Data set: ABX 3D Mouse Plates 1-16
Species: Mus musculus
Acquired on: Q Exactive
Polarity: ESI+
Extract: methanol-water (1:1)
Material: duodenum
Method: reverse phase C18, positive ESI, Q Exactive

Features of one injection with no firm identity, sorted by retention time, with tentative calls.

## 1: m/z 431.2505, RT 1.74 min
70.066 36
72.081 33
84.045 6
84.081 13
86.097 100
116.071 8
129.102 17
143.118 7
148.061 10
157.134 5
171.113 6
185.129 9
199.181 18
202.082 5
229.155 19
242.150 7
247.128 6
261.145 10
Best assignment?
Likely formula C19H34N4O7 ([M+H]+, ion C19H35N4O7+). Estimated probability 0.90.
Peak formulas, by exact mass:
  70.066 C4H8N+
  72.081 C4H10N+
  84.045 C4H6NO+
  84.081 C5H10N+
  86.097 C5H12N+
  116.071 C5H10NO2+
  143.118 C7H15N2O+
  148.061 C5H10NO4+
  157.134 C8H17N2O+
  171.113 C8H15N2O2+
  185.129 C9H17N2O2+
  199.181 C11H23N2O+
  202.082 C7H12N3O4+
  229.155 C11H21N2O3+
  242.150 C11H20N3O3+
  261.145 C11H21N2O5+

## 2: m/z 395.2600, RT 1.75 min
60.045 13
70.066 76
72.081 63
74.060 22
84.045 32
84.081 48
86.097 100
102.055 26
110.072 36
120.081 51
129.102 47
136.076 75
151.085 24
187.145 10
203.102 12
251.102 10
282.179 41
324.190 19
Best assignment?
Low-mass fragments fit 136.076 C8H10NO+, 120.081 C8H10N+, 110.072 C5H8N3+, 102.055 C4H8NO2+, 86.097 C5H12N+, 84.081 C5H10N+, 84.045 C4H6NO+, 74.060 C3H8NO+, 72.081 C4H10N+, 70.066 C4H8N+, 60.045 C2H6NO+. Possible markers: 136.076 (tyrosine immonium), 120.081 (phenylalanine immonium), 110.072 (histidine immonium).

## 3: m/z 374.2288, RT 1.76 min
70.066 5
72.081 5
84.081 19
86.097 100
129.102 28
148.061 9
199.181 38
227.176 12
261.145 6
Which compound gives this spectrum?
Tentatively Ile-Ile-Glu, CCC(C)C(N)C(=O)NC(C(=O)NC(CCC(=O)O)C(=O)O)C(C)CC or a related isomer (C17H31N3O6, [M+H]+). Estimated probability 0.51.
Peak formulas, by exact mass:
  70.066 C4H8N+
  72.081 C4H10N+
  84.081 C5H10N+
  86.097 C5H12N+
  148.061 C5H10NO4+
  199.181 C11H23N2O+
  227.176 C12H23N2O2+
  261.145 C11H21N2O5+
Possible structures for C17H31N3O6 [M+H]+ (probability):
  Ile-Ile-Glu, CCC(C)C(N)C(=O)NC(C(=O)NC(CCC(=O)O)C(=O)O)C(C)CC 0.16
  Leu-Leu-Glu, CC(C)CC(N)C(=O)NC(CC(C)C)C(=O)NC(CCC(=O)O)C(=O)O 0.10
  Ile-Leu-Glu, CCC(C)C(N)C(=O)NC(CC(C)C)C(=O)NC(CCC(=O)O)C(=O)O 0.07
  Leu-Ile-Glu, CCC(C)C(NC(=O)C(N)CC(C)C)C(=O)NC(CCC(=O)O)C(=O)O 0.05
  not listed 0.62
